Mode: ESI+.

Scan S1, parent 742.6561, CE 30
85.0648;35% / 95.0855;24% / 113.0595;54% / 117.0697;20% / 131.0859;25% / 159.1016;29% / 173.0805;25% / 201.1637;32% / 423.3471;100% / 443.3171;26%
Fragments with one fitting formula: 173.0805 C8H13O4+, 159.1016 C8H15O3+, 117.0697 C9H9+, 113.0595 C6H9O2+, 95.0855 C7H11+, 85.0648 C5H9O+. Ranked ion formulas (unconfirmed): C44H88NO7+ (59% of fragment height). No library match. The spectrum may be mixed. tR 17.4 min.

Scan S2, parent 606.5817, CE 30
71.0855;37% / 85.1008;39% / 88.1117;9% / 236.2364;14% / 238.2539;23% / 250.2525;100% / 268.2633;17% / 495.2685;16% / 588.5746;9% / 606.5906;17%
A weak lead: Cer 39:2;O2, C39H75NO3, [M+H]+. (p = 0.54) The spectrum may be mixed. tR 17.4 min.
Annotated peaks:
- 71.0855 C5H11+
- 85.1008 C6H13+
- 88.1117 C5H14N+
- 236.2364 C16H30N+
- 250.2525 C17H32N+
- 268.2633 C17H34NO+

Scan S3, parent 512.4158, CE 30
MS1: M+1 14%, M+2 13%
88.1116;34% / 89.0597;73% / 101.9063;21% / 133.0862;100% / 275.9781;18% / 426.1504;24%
Best ion formula, uncertain: C26H58NO8+. (p = 0.75). tR 17.3 min.
Annotated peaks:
- 89.0597 C4H9O2+
- 133.0862 C6H13O3+

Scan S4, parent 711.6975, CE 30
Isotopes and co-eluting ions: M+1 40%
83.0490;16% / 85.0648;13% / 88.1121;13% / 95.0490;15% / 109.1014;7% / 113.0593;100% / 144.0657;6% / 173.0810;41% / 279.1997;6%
Fragments with one fitting formula: 144.0657 C6H10NO3+, 113.0593 C6H9O2+, 95.0490 C6H7O+, 88.1121 C5H14N+, 85.0648 C5H9O+, 83.0490 C5H7O+. No formula scored well. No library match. tR 17.3 min.

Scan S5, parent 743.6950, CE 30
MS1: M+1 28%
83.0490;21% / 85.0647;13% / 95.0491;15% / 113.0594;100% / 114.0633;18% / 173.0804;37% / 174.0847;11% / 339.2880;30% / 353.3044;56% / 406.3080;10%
Fragments with one fitting formula: 173.0804 C8H13O4+, 113.0594 C6H9O2+, 95.0491 C6H7O+, 85.0647 C5H9O+, 83.0490 C5H7O+. No formula scored well. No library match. tR 17.3 min.

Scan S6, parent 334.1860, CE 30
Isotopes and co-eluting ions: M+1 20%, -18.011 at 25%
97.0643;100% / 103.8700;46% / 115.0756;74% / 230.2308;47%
Best ion formula, uncertain: C15H28NO7+. This scan alone may not settle the call. (p = 0.88). tR 17.4 min.
Annotated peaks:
- 97.0643 C6H9O+
- 115.0756 C6H11O2+

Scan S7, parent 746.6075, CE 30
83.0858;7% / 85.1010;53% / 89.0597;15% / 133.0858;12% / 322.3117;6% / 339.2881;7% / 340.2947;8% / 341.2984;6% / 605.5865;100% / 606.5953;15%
Precursor loses C2H8NO4P to 605.5865. Fragments with one fitting formula: 133.0858 C6H13O3+, 89.0597 C4H9O2+, 85.1010 C6H13+, 83.0858 C6H11+. No formula scored well. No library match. tR 17.3 min.

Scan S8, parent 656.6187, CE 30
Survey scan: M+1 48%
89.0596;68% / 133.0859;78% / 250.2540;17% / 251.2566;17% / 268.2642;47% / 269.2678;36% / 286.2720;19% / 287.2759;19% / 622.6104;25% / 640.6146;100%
Best ion formula, uncertain: C40H82NO5+. tR 17.3 min.

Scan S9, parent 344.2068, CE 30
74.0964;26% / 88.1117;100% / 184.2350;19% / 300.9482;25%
Best ion formula, uncertain: C17H30NO6+. Another ion of the same compound would help confirm this. (p = 0.76) The spectrum may be mixed. tR 17.3 min.
Annotated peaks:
- 74.0964 C4H12N+
- 88.1117 C5H14N+

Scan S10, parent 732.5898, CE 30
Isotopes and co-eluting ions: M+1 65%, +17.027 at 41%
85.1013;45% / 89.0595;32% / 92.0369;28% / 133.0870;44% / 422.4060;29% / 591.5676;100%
Best ion formula, uncertain: C41H83NO7P+. tR 17.4 min.

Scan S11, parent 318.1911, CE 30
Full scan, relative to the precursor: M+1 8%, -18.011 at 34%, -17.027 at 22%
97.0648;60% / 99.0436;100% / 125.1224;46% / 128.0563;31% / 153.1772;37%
Best ion formula, uncertain: C15H28NO6+. This scan alone may not settle the call. (p = 0.85). tR 17.4 min.
Annotated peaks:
- 97.0648 C6H9O+
- 99.0436 C5H7O2+

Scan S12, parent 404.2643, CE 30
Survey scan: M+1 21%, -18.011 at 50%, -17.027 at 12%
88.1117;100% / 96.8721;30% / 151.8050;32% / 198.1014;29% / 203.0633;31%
Best ion formula, uncertain: C20H38NO7+. Another ion of the same compound would help confirm this. Some main peaks are unassigned, so the spectrum may be mixed. tR 17.4 min.

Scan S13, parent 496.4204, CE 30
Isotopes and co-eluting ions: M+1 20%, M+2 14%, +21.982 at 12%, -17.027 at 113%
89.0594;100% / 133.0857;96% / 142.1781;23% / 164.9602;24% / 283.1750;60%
Likely formula C26H54O7 ([M+NH4]+, ion C26H58NO7+). (p = 0.71). tR 17.4 min.
Annotated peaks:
- 283.1750 C12H27O7+
Chance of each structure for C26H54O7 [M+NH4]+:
- 3,6,9,12,15,18-Hexaoxadotriacontan-1-ol, CCCCCCCCCCCCCCOCCOCCOCCOCCOCCOCCO 0.26
- other 0.74

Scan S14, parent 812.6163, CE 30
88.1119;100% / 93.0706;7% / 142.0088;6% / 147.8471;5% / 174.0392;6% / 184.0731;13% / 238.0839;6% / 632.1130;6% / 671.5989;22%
Best ion formula, uncertain: C46H87NO8P+. (p = 0.65) The spectrum may be mixed. tR 17.3 min.
Annotated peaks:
- 88.1119 C5H14N+
- 93.0706 C7H9+
- 174.0392 C6H8NO5+
- 184.0731 C5H15NO4P+
- 238.0839 C8H17NO5P+

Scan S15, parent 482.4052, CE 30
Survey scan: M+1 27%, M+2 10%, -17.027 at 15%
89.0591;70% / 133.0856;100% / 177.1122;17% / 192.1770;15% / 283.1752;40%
[M+NH4]+ of C25H52O7; a weak lead is CCCCCCCCCCCCCOCCOCCOCCOCCOCCOCCO or something close to it. Likely class: Organooxygen compounds. (p = 0.52). tR 17.3 min.
Annotated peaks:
- 283.1752 C12H27O7+ (C13H29N lost)
Chance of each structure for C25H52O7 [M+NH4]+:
- CCCCCCCCCCCCCOCCOCCOCCOCCOCCOCCO 0.45
- other 0.55

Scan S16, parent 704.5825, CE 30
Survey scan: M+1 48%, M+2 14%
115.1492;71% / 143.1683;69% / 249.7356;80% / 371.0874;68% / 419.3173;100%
Best ion formula, uncertain: C43H78NO6+. This scan alone may not settle the call. tR 17.4 min.

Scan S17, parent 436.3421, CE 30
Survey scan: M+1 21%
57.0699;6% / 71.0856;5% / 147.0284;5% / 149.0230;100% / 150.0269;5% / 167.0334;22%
Likely formula C26H42O4 ([M+NH4]+, ion C26H46NO4+). Likely class: Benzene and substituted derivatives. (p = 0.93). tR 17.3 min.
Annotated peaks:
- 57.0699 C4H9+
- 71.0856 C5H11+
- 149.0230 C8H5O3+
- 167.0334 C8H7O4+
Chance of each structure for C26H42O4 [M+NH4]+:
- Dinonyl phthalate, CCCCCCCCCOC(=O)c1ccccc1C(=O)OCCCCCCCCC 0.11
- Octyl decyl phthalate, CCCCCCCCCCOC(=O)c1ccccc1C(=O)OCCCCCCCC 0.05
- 1-O-heptyl 2-O-undecyl benzene-1,2-dicarboxylate, CCCCCCCCCCCOC(=O)c1ccccc1C(=O)OCCCCCCC 0.04
- bis(2-ethylheptyl) benzene-1,2-dicarboxylate, CCCCCC(CC)COC(=O)c1ccccc1C(=O)OCC(CC)CCCCC 0.03
- other 0.77

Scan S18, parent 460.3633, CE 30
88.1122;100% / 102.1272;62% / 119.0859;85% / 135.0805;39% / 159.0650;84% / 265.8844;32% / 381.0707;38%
The ion is C25H50NO6+. Likely class: Glycerolipids. This scan alone may not settle the call. (p = 0.95) The spectrum may be mixed. tR 17.3 min.
Annotated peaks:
- 119.0859 C9H11+
- 135.0805 C9H11O+
- 159.0650 C7H11O4+

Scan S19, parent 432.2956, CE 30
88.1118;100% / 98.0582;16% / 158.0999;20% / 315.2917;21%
Best ion formula, uncertain: C22H42NO7+. This scan alone may not settle the call. (p = 0.71) The spectrum may be mixed. tR 17.4 min.
Annotated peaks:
- 88.1118 C5H14N+

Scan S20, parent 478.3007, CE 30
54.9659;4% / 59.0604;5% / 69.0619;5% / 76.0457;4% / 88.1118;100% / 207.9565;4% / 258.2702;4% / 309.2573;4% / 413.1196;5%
Fragments with one fitting formula: 88.1118 C5H14N+, 59.0604 C2H7N2+. No formula scored well. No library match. The spectrum may be mixed. tR 17.4 min.

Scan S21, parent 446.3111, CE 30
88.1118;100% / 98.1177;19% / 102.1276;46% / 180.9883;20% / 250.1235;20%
Fragments with one fitting formula: 102.1276 C6H16N+, 88.1118 C5H14N+. Ranked ion formulas (unconfirmed): C23H44NO7+ (56% of fragment height). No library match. The spectrum may be mixed. tR 17.3 min.

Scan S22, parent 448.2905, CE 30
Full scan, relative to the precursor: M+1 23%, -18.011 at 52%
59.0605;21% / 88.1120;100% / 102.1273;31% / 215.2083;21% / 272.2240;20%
Fragments with one fitting formula: 102.1273 C6H16N+, 88.1120 C5H14N+, 59.0605 C2H7N2+. No formula scored well. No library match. tR 17.4 min.

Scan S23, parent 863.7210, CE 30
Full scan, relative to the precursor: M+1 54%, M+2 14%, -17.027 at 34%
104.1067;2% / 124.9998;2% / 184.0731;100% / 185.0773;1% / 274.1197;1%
Best ion formula, uncertain: C48H100N2O8P+. (p = 0.66). tR 17.4 min.
Annotated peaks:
- 184.0731 C5H15NO4P+

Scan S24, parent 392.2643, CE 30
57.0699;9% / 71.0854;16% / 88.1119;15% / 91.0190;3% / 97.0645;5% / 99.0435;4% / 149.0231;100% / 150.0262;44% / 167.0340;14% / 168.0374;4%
Best ion formula, uncertain: C19H38NO7+. Another ion of the same compound would help confirm this. (p = 0.72) The spectrum may be mixed. tR 17.3 min.
Annotated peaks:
- 57.0699 C4H9+
- 71.0854 C5H11+
- 88.1119 C5H14N+
- 97.0645 C6H9O+
- 149.0231 C8H5O3+
- 167.0340 C8H7O4+

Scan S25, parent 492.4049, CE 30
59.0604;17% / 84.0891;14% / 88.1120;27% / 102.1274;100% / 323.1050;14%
Best ion formula, uncertain: C30H54NO4+. This scan alone may not settle the call. (p = 0.76) The spectrum may be mixed. tR 17.3 min.
Annotated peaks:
- 88.1120 C5H14N+
- 102.1274 C6H16N+

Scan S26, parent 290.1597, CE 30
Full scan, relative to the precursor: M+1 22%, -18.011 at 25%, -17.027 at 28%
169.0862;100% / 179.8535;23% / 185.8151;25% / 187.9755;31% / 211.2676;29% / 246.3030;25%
The ion is C13H24NO6+. This scan alone may not settle the call. tR 17.4 min.

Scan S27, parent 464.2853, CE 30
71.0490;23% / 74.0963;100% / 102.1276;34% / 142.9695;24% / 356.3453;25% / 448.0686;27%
Best ion formula, uncertain: C22H42NO9+. Another ion of the same compound would help confirm this. (p = 0.73) The spectrum may be mixed. tR 17.4 min.
Annotated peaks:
- 71.0490 C4H7O+
- 74.0963 C4H12N+
- 102.1276 C6H16N+

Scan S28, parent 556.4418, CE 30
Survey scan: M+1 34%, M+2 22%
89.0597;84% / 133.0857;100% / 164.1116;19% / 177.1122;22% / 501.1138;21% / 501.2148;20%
[M+NH4]+ of C28H58O9; a weak lead is Octaethylene glycol monododecyl ether, CCCCCCCCCCCCOCCOCCOCCOCCOCCOCCOCCOCCO or something close to it. Likely class: Organooxygen compounds. (p = 0.52). tR 17.4 min.
Annotated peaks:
- 89.0597 C4H9O2+
- 133.0857 C6H13O3+
- 177.1122 C8H17O4+
Chance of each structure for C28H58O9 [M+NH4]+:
- Octaethylene glycol monododecyl ether, CCCCCCCCCCCCOCCOCCOCCOCCOCCOCCOCCOCCO 0.44
- other 0.56

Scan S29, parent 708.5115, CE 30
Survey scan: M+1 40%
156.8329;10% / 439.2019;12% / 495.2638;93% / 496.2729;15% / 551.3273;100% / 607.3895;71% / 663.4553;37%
Ranked ion formulas (unconfirmed): C44H71NO4P+ (79% of fragment height). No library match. tR 17.3 min.

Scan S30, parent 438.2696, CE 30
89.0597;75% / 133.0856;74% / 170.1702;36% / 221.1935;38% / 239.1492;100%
Best ion formula, uncertain: C20H40NO9+. This spectrum alone may not be enough to confirm it. (p = 0.77) The spectrum may be mixed. tR 17.4 min.
Annotated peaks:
- 89.0597 C4H9O2+
- 133.0856 C6H13O3+
- 239.1492 C10H23O6+ (C10H17NO3 lost)

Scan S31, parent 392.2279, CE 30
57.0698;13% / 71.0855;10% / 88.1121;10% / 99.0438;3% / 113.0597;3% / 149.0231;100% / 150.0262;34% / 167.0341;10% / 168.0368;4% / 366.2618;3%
Best ion formula, uncertain: C18H34NO8+. Another ion of the same compound would help confirm this. (p = 0.64) The spectrum may be mixed. tR 17.4 min.
Annotated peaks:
- 57.0698 C4H9+
- 71.0855 C5H11+
- 88.1121 C5H14N+
- 149.0231 C8H5O3+
- 167.0341 C8H7O4+

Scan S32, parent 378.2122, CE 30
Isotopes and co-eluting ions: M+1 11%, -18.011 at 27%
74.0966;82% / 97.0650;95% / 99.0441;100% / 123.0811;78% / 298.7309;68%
The ion is C17H32NO8+. This scan alone may not settle the call. (p = 0.94). tR 17.3 min.
Annotated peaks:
- 97.0650 C6H9O+
- 99.0441 C5H7O2+
- 123.0811 C8H11O+

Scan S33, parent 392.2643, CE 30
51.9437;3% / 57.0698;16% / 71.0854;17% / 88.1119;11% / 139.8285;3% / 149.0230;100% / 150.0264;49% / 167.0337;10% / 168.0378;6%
Best ion formula, uncertain: C19H38NO7+. Another ion of the same compound would help confirm this. (p = 0.71) The spectrum may be mixed. tR 17.4 min.
Annotated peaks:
- 57.0698 C4H9+
- 71.0854 C5H11+
- 88.1119 C5H14N+
- 149.0230 C8H5O3+
- 167.0337 C8H7O4+

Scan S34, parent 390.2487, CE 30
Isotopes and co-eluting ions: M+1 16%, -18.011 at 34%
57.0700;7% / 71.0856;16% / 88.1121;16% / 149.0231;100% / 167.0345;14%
Fragments with one fitting formula: 88.1121 C5H14N+, 71.0856 C5H11+, 57.0700 C4H9+. No formula scored well. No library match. tR 17.4 min.

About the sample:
Organism: Caenorhabditis elegans
MS platform: Thermo Orbitrap ID-X Tribrid
Study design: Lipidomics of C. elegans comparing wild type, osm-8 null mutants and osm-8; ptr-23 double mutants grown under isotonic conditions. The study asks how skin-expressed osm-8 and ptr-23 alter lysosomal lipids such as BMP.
Method: positive mode lipidomics, C18
Medium: NGM plates with OP50, 51 mM NaCl
Genotype: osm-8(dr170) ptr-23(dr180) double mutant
Time: day 1 adult
Material: whole worms (day 1 adults)
Title: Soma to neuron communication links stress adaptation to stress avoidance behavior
